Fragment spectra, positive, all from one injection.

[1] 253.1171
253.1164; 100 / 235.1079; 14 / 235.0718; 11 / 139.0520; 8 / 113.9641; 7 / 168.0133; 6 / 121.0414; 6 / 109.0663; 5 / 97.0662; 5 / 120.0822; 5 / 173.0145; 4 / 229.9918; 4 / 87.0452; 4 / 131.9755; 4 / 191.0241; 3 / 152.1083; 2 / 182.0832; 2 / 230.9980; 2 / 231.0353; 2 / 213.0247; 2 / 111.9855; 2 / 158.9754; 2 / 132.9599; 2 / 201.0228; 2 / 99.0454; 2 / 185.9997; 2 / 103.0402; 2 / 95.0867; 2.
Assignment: Losses from the precursor: H2O to 235.1079. Formula: undetermined. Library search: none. It comes off at 35 s.

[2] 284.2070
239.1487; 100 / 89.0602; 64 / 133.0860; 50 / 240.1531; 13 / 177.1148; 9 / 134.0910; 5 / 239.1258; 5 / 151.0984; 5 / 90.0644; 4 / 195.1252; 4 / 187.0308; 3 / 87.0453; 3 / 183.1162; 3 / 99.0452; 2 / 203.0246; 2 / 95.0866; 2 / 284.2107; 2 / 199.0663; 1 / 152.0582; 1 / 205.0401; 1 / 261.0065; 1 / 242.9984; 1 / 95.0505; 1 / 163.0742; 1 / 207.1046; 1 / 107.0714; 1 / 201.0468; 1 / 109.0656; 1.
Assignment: Tentatively 3,6,9,12,15-Pentaoxaheptadecan-1-ol, CCOCCOCCOCCOCCOCCO (C12H26O6, [M+NH4]+). Class: Organooxygen compounds. A better scan would help confirm this. It comes off at 45 s.
Peaks:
- 89.0602 = C4H9O2+ (loss of C8H21NO4)
- 133.0860 = C6H13O3+ (loss of C6H17NO3)
- 239.1487 = C10H23O6+ (loss of C2H7N)
- 284.2107 = precursor
Structure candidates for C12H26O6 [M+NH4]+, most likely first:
- 50% 3,6,9,12,15-Pentaoxaheptadecan-1-ol, CCOCCOCCOCCOCCOCCO
- 50% something else

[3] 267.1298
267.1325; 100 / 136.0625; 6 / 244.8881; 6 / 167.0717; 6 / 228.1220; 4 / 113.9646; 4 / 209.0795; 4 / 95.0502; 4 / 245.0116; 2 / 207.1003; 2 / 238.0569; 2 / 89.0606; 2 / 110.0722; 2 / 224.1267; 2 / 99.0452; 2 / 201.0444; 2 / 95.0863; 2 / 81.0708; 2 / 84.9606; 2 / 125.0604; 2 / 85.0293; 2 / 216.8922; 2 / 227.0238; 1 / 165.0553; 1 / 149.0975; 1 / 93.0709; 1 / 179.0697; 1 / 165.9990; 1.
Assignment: Formula: undetermined. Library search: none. It comes off at 39 s.

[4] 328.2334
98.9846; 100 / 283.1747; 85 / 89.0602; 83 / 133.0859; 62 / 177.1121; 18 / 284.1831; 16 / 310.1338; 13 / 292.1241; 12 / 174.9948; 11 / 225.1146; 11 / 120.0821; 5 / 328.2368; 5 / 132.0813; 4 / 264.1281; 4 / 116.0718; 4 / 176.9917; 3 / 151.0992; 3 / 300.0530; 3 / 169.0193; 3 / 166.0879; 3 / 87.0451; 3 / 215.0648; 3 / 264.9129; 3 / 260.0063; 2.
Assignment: Likely formula C14H30O7 ([M+NH4]+, ion C14H34NO7+). A better scan would help confirm this. It comes off at 40 s.
Peaks:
- 89.0602 = C4H9O2+
- 133.0859 = C6H13O3+ (loss of C8H21NO4)
- 177.1121 = C8H17O4+ (loss of C6H17NO3)
- 283.1747 = C12H27O7+ (loss of C2H7N)
- 328.2368 = precursor
Structure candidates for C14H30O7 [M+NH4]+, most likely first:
- 10% CCOCCOCCOCCOCCOCCOCCO
- 90% something else

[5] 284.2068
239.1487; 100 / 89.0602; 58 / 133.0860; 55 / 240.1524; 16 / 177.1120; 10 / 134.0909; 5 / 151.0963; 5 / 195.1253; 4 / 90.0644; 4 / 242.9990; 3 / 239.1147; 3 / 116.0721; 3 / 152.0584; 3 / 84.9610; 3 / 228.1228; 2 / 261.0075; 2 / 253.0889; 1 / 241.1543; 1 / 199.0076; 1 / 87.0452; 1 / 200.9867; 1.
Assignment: Tentatively 3,6,9,12,15-Pentaoxaheptadecan-1-ol, CCOCCOCCOCCOCCOCCO (C12H26O6, [M+NH4]+). Class: Organooxygen compounds. It comes off at 39 s.
Peaks:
- 89.0602 = C4H9O2+ (loss of C8H21NO4)
- 133.0860 = C6H13O3+ (loss of C6H17NO3)
- 151.0963 = C6H15O4+ (loss of C6H15NO2)
- 239.1487 = C10H23O6+ (loss of C2H7N)
Structure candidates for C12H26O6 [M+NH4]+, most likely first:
- 54% 3,6,9,12,15-Pentaoxaheptadecan-1-ol, CCOCCOCCOCCOCCOCCO
- 46% something else

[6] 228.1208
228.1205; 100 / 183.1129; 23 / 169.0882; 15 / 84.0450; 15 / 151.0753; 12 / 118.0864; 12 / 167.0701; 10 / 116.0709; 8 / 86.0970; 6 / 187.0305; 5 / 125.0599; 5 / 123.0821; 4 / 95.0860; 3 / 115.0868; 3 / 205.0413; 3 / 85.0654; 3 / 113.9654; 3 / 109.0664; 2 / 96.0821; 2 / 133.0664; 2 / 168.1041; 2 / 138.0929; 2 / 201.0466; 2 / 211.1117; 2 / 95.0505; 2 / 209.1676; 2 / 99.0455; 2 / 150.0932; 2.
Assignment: Ion formula C9H19NNaO4+; adduct and structure open. This ion alone may not settle the call. It comes off at 44 s.

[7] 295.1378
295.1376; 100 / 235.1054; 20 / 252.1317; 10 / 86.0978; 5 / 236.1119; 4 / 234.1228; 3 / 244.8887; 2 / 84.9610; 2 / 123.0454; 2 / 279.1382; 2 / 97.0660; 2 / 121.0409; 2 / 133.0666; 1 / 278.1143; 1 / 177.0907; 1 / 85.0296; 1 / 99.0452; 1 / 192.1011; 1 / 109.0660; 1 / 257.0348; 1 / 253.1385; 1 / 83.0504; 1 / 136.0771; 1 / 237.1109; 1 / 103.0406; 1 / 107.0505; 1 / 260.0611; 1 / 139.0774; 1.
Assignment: Losses from the precursor: HNCO to 252.1317. Formula: undetermined. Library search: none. It comes off at 44 s.

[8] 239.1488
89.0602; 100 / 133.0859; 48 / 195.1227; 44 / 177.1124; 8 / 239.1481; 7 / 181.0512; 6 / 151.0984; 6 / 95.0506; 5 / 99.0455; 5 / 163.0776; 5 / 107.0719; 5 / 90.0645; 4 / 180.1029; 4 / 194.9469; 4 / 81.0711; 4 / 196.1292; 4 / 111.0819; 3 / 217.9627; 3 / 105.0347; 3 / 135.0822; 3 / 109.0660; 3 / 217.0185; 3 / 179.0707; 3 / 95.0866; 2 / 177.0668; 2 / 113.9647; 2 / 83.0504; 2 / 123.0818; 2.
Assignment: Tentatively pentaethylene glycol, OCCOCCOCCOCCOCCO or a related isomer (C10H22O6, [M+H]+). A better scan would help confirm this. It comes off at 42 s.
Peaks:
- 89.0602 = C4H9O2+ (loss of C6H14O4)
- 133.0859 = C6H13O3+ (loss of C4H10O3)
- 177.1124 = C8H17O4+ (loss of C2H6O2)
- 195.1227 = C8H19O5+ (loss of C2H4O)
- 239.1481 = precursor
Structure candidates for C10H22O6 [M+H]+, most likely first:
- 39% pentaethylene glycol, OCCOCCOCCOCCOCCO
- 61% something else

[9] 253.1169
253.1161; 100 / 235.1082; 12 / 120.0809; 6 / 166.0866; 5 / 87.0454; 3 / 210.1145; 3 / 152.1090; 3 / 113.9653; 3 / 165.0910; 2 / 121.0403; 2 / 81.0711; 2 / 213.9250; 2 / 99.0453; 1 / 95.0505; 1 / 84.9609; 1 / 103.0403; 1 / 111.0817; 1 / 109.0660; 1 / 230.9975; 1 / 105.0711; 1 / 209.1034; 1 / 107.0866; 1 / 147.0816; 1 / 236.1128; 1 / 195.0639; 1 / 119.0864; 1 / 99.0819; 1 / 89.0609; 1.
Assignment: Fragments with one fitting formula: 120.0809 C8H10N+. Formula: undetermined. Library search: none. It comes off at 41 s.

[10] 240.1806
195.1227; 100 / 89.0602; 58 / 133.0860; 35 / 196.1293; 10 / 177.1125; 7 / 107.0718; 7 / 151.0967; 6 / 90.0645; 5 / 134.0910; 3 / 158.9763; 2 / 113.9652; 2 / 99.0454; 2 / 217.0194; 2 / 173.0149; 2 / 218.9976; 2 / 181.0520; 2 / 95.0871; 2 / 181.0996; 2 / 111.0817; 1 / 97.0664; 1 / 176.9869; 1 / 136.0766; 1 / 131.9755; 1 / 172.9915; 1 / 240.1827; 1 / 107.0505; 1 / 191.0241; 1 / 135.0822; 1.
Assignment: [M+NH4]+ of C10H22O5, probably 3,6,9,12-Tetraoxatetradecan-1-ol, CCOCCOCCOCCOCCO. Class: Organooxygen compounds. It comes off at 33 s.
Peaks:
- 89.0602 = C4H9O2+ (loss of C6H17NO3)
- 151.0967 = C6H15O4+ (*OCCOCCOCCO)
- 177.1125 = C8H17O4+ (loss of C2H9NO)
- 195.1227 = C8H19O5+ (loss of C2H7N)
- 240.1827 = precursor
Structure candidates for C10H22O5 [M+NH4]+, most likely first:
- 73% 3,6,9,12-Tetraoxatetradecan-1-ol, CCOCCOCCOCCOCCO
- 27% something else

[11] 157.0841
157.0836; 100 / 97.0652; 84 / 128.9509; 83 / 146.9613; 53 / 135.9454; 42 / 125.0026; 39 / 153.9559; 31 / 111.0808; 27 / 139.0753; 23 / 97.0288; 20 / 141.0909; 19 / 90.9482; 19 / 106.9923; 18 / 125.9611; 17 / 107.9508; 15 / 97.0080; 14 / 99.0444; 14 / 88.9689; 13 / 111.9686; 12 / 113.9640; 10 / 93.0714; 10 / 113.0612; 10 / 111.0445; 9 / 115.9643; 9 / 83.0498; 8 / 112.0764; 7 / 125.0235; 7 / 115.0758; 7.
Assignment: Ion formula probably C6H14NaO3+. The call may need more than this one scan. Some main peaks are unassigned, so the spectrum may be mixed. It comes off at 37 s.

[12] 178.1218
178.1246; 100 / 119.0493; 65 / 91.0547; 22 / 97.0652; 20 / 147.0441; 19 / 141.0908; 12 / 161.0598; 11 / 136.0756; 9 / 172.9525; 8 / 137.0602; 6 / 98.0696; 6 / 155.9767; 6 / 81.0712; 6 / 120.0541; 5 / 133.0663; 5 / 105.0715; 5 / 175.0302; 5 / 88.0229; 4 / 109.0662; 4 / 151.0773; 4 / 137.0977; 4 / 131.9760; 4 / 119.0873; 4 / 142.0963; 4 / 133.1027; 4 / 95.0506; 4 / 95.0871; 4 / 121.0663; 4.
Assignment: Losses from the precursor: C3H6 to 136.0756, C3H9N to 119.0493. Fragments with one fitting formula: 97.0652 C6H9O+, 91.0547 C7H7+. Tentative formulas, best first: C11H16NO+, score 0.16. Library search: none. It comes off at 39 s.

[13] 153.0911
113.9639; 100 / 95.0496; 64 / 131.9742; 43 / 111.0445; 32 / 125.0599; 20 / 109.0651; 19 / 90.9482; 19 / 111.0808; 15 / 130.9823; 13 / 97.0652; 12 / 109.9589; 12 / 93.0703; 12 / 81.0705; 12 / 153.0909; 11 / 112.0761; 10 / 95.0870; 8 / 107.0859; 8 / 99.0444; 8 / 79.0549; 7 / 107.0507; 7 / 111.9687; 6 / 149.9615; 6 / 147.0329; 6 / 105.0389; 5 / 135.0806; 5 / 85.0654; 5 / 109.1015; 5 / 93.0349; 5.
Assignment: Ion formula C9H13O2+; adduct and structure open. It comes off at 36 s.

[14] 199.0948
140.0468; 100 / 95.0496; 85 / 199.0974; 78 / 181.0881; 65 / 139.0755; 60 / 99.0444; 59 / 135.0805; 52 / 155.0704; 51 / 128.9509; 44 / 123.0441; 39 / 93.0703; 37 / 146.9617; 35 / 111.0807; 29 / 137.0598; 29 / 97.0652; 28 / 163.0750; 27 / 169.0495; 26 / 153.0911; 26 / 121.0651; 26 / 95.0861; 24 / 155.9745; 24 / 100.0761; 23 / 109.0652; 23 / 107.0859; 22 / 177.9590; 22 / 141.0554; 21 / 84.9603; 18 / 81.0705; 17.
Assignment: Losses from the precursor: 2 H2O to 163.0750. Fragments with one fitting formula: 155.0704 C8H11O3+, 141.0554 C7H9O3+, 111.0807 C7H11O+. Formula: undetermined. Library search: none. It comes off at 39 s.

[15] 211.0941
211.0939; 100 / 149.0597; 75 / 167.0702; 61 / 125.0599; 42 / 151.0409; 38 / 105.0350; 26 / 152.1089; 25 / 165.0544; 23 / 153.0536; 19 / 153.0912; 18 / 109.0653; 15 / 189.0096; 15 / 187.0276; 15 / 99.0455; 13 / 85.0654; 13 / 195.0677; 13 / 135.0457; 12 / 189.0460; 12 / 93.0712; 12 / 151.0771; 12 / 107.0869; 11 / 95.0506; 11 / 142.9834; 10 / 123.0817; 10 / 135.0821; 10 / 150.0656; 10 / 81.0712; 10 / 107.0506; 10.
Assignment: Ion formula C9H16NaO4+; adduct and structure open. This ion alone may not settle the call. It comes off at 44 s.

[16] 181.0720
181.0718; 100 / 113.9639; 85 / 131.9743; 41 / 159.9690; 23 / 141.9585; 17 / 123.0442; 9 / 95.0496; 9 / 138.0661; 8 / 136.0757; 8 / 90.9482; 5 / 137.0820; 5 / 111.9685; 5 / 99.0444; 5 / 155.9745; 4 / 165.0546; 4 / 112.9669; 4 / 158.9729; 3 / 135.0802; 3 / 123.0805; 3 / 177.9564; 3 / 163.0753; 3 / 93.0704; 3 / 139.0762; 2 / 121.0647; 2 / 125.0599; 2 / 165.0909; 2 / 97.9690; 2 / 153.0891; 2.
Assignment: Ion formula probably C7H9N4O2+. Some main peaks are unassigned, so the spectrum may be mixed. It comes off at 34 s.

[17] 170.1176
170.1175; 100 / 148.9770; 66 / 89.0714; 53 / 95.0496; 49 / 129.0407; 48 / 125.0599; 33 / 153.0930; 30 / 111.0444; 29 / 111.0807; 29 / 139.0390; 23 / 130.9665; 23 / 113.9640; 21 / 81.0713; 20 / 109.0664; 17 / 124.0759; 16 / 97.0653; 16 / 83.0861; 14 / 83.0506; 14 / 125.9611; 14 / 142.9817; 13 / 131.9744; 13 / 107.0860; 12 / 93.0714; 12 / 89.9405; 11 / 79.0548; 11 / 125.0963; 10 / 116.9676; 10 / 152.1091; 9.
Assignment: Ion formula C9H16NO2+; adduct and structure open. This ion alone may not settle the call. It comes off at 38 s.

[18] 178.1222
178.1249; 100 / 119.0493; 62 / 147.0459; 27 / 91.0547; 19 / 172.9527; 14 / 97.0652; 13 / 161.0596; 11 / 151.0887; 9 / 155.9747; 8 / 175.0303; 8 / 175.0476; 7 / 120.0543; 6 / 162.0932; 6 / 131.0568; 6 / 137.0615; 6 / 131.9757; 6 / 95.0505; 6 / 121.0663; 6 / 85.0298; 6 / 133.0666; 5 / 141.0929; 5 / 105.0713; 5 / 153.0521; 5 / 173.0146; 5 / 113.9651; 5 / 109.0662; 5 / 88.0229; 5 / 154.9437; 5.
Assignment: Losses from the precursor: C3H9N to 119.0493. Fragments with one fitting formula: 97.0652 C6H9O+, 91.0547 C7H7+. Formula: undetermined. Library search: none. It comes off at 32 s.

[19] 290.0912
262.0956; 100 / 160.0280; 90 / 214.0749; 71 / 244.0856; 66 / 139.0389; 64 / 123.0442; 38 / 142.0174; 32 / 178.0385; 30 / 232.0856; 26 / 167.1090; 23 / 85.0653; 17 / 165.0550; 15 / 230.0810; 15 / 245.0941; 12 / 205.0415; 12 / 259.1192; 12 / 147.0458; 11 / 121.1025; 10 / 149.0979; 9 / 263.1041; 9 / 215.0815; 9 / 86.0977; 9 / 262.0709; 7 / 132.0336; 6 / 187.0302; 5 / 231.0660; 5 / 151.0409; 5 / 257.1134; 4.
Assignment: Reads as metal adduct ion. It comes off at 35 s.

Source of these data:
Study organism: Bike
MS platform: Q Exactive
Preparation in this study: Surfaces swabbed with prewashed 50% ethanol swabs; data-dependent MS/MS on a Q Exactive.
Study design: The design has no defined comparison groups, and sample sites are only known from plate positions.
Material: swab of bike, helmet or lock surface
Setting: bike and helmet surfaces
Extract: 50% ethanol swab
Data set: Wide MS Course Human Habitat Group 1
Repository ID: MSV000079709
